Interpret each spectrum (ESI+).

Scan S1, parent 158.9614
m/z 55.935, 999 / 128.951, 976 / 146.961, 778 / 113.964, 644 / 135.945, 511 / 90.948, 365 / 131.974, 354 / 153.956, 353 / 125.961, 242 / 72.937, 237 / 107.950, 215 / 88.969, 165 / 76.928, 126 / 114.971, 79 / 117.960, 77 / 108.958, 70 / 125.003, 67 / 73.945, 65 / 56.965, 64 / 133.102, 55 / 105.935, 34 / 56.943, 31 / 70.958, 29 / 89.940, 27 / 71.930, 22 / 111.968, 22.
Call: Likely inorganic or metal-containing ion. RT = 123 s

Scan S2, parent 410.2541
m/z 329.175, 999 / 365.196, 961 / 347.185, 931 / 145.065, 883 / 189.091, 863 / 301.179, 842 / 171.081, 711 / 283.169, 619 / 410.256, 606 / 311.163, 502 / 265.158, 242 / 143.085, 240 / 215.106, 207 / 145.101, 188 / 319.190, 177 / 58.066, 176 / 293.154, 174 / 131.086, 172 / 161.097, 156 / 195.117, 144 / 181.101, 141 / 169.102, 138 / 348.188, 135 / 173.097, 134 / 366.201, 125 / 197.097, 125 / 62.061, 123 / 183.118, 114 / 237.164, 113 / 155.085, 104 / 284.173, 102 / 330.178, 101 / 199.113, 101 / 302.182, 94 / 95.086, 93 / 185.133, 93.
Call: Ion formula probably C22H36NO6+. A better scan would help confirm this. RT = 137 s.
Annotated peaks: 95.086 = C7H11+ | 131.086 = C10H11+ | 143.085 = C11H11+ | 145.065 = C10H9O+ | 145.101 = C11H13+ | 155.085 = C12H11+ | 161.097 = C11H13O+ | 169.102 = C13H13+ | 171.081 = C12H11O+ | 173.097 = C12H13O+ | 181.101 = C14H13+ | 183.118 = C14H15+ | 185.133 = C14H17+ | 189.091 = C12H13O2+ | 195.117 = C15H15+ | 197.097 = C14H13O+ | 199.113 = C14H15O+ | 215.106 = C14H15O2+ | 265.158 = C19H21O+ | 283.169 = C19H23O2+ | 293.154 = C20H21O2+ | 301.179 = C19H25O3+ | 311.163 = C20H23O3+ (loss of C2H13NO3) | 319.190 = C19H27O4+ (loss of C3H9NO2) | 329.175 = C20H25O4+ (loss of C2H11NO2) | 347.185 = C20H27O5+ (loss of C2H9NO) | 365.196 = C20H29O6+ (loss of C2H7N) | 410.256 = C22H36NO6+ (precursor)

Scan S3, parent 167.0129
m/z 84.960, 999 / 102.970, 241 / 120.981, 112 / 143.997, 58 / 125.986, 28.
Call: Likely inorganic or metal-containing ion. RT = 137 s

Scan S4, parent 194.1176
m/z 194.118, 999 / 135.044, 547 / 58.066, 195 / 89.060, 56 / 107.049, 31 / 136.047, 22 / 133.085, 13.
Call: C11H16NO2+; most likely C11H16NO2 as [M]+. No structure assigned. RT = 136 s.
Structure candidates for C11H16NO2 [M]+, most likely first: (4-carboxyphenyl)methyl-trimethylazanium, C[N+](C)(C)Cc1ccc(C(=O)O)cc1, p=0.57 | (3-carboxyphenyl)methyl-trimethylazanium, C[N+](C)(C)Cc1cccc(C(=O)O)c1, p=0.06 | other, p=0.37
Annotated peaks: 58.066 = C3H8N+ | 107.049 = C7H7O+ (loss of C4H9NO) | 135.044 = C8H7O2+ (loss of C3H9N) | 194.118 = C11H16NO2+ (precursor)

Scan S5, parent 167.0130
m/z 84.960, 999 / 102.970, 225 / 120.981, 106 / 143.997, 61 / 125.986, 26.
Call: Likely inorganic or metal-containing ion. RT = 126 s

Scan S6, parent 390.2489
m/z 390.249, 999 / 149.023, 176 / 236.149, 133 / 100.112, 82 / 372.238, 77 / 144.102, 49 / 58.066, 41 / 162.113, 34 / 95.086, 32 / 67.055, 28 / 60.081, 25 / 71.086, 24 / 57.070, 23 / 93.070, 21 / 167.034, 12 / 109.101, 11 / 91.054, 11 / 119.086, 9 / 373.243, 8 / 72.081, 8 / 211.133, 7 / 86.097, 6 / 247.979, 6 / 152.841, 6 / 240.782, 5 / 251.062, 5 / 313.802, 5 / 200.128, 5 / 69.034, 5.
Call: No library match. No confident formula. Mass differences fit H2O to 372.238. Fragments with one fitting formula: 162.113 C7H16NO3+, 144.102 C7H14NO2+, 119.086 C9H11+, 109.101 C8H13+, 100.112 C6H14N+, 95.086 C7H11+, 93.070 C7H9+, 91.054 C7H7+, 71.086 C5H11+, 67.055 C5H7+, 60.081 C3H10N+, 58.066 C3H8N+, 57.070 C4H9+. RT = 114 s

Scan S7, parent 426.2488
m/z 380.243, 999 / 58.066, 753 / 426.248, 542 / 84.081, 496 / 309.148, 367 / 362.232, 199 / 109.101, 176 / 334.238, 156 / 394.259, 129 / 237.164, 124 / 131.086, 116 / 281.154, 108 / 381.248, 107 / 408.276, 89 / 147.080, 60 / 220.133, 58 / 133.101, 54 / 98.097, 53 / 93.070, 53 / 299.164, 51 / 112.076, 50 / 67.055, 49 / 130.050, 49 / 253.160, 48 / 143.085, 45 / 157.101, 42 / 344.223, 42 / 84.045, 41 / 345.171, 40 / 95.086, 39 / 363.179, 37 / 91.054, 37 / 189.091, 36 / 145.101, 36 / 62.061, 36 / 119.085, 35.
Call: Ion formula probably C22H36NO7+. RT = 135 s.
Annotated peaks: 58.066 = C3H8N+ | 67.055 = C5H7+ | 84.045 = C4H6NO+ | 84.081 = C5H10N+ | 93.070 = C7H9+ | 98.097 = C6H12N+ | 109.101 = C8H13+ | 112.076 = C6H10NO+ | 130.050 = C5H8NO3+ | 131.086 = C10H11+ | 133.101 = C10H13+ | 143.085 = C11H11+ | 147.080 = C10H11O+ | 157.101 = C12H13+ | 220.133 = C13H18NO2+ | 281.154 = C19H21O2+ | 299.164 = C19H23O3+ | 309.148 = C20H21O3+ | 334.238 = C20H32NO3+ (loss of C2H4O4) | 344.223 = C21H30NO3+ (loss of CH6O4) | 345.171 = C20H25O5+ (loss of C2H11NO2) | 362.232 = C21H32NO4+ (loss of CH2O2 + H2O) | 380.243 = C21H34NO5+ (loss of CH2O2) | 426.248 = C22H36NO7+ (precursor)

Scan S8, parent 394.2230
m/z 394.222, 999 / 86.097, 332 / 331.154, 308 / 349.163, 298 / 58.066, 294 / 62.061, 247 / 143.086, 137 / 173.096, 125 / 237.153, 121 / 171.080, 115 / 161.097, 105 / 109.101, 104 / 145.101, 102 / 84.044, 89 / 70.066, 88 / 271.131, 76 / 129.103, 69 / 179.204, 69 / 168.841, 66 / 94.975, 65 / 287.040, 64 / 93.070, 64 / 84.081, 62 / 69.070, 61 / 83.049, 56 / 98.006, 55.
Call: Ion formula probably C21H32NO6+. A better scan would help confirm this. RT = 121 s.
Annotated peaks: 69.070 = C5H9+ | 83.049 = C5H7O+ | 93.070 = C7H9+ | 109.101 = C8H13+ | 143.086 = C11H11+ | 145.101 = C11H13+ | 161.097 = C11H13O+ | 171.080 = C12H11O+ | 173.096 = C12H13O+ | 331.154 = C19H23O5+ (loss of C2H9NO) | 349.163 = C19H25O6+ (loss of C2H7N) | 394.222 = C21H32NO6+ (precursor)

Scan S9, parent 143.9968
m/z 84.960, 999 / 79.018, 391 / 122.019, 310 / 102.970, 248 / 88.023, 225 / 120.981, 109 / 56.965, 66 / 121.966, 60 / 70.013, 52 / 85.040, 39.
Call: Likely inorganic or metal-containing ion. A better scan would help confirm this. RT = 119 s

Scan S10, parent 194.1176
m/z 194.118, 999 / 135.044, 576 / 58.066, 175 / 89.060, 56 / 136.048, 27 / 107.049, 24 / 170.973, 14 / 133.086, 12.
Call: C11H16NO2+; most likely C11H16NO2 as [M]+. No structure assigned. RT = 113 s.
Structure candidates for C11H16NO2 [M]+, most likely first: (4-carboxyphenyl)methyl-trimethylazanium, C[N+](C)(C)Cc1ccc(C(=O)O)cc1, p=0.57 | (3-carboxyphenyl)methyl-trimethylazanium, C[N+](C)(C)Cc1cccc(C(=O)O)c1, p=0.06 | other, p=0.37
Annotated peaks: 58.066 = C3H8N+ | 107.049 = C7H7O+ (loss of C4H9NO) | 135.044 = C8H7O2+ (loss of C3H9N) | 194.118 = C11H16NO2+ (precursor)

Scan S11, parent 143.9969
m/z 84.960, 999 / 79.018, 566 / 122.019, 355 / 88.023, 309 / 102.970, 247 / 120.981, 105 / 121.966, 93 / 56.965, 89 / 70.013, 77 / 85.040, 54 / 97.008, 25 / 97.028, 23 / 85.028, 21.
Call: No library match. No confident formula. Fragments with one fitting formula: 79.018 C5H3O+. RT = 129 s

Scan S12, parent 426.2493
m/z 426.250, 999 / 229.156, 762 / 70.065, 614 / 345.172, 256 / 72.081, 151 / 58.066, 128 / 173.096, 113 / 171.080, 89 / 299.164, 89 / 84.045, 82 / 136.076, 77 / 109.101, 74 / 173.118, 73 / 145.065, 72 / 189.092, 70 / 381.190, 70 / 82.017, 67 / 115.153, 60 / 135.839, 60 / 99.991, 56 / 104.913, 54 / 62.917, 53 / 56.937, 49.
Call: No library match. No confident formula. Fragments with one fitting formula: 173.118 C9H17O3+, 136.076 C8H10NO+, 109.101 C8H13+, 84.045 C4H6NO+, 72.081 C4H10N+, 70.065 C4H8N+, 58.066 C3H8N+. RT = 120 s

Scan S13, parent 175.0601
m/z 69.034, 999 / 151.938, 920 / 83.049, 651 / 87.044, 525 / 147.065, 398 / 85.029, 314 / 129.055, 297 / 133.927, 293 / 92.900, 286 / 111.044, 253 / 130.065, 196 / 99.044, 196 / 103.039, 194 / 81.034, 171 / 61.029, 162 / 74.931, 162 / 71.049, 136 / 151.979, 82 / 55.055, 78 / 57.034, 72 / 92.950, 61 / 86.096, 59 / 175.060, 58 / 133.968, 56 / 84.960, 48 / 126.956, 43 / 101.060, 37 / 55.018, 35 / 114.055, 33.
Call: C7H11O5+; most likely C7H10O5 as [M+H]+. No structure assigned. RT = 113 s.
Structure candidates, most likely first: O=COC1COC2C(O)COC12 as [M+H]+, p=0.41 | [2-(3,4-dihydroxyoxolan-2-yl)-2-hydroxyethyl] formate, O=COCC(O)C1OCC(O)C1O as [M+H-H2O]+, p=0.06 | 3,5,10,11-tetraoxatricyclo[6.2.1.02,6]undecan-7-ol, OC1C2COC(O2)C2OCOC12 as [M+H]+, p=0.06 | other, p=0.47
Annotated peaks: 55.055 = C4H7+ | 57.034 = C3H5O+ | 61.029 = C2H5O2+ | 69.034 = C4H5O+ | 71.049 = C4H7O+ | 81.034 = C5H5O+ (loss of C2H6O4) | 83.049 = C5H7O+ (loss of C2H4O4) | 85.029 = C4H5O2+ (loss of C3H6O3) | 87.044 = C4H7O2+ (loss of C3H4O3) | 99.044 = C5H7O2+ (loss of C2H4O3) | 103.039 = C4H7O3+ (loss of C3H4O2) | 111.044 = C6H7O2+ (loss of CH2O2 + H2O) | 129.055 = C6H9O3+ (loss of CH2O2) | 147.065 = C6H11O4+ (loss of CO) | 175.060 = C7H11O5+ (precursor)

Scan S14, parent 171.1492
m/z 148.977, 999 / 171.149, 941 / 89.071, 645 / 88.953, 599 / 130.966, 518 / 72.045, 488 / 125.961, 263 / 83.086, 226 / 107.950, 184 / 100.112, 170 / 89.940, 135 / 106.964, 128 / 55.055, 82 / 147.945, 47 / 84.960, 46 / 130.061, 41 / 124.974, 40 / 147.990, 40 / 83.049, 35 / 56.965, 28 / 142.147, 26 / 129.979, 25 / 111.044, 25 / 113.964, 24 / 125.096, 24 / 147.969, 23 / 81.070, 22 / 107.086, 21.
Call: C9H19N2O+; most likely C9H18N2O as [M+H]+. No structure assigned. Some main peaks are unassigned, so the spectrum may be mixed. RT = 130 s

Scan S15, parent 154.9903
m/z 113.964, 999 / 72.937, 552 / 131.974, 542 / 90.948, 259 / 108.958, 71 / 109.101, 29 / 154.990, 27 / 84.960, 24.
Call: Likely inorganic or metal-containing ion. RT = 127 s

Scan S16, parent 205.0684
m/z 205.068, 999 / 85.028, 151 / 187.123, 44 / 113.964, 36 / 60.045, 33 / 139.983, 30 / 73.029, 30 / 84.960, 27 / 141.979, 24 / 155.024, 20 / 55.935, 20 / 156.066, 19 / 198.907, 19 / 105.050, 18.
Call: Ion formula probably C6H14NaO6+. A better scan would help confirm this. RT = 115 s

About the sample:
Source given for the study: environmental samples
Instrument: Q Exactive
Preparation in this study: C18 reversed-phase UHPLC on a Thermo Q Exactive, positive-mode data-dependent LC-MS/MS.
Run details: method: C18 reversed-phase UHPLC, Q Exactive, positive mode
Title: EMP 500 Metabolomics
Keywords: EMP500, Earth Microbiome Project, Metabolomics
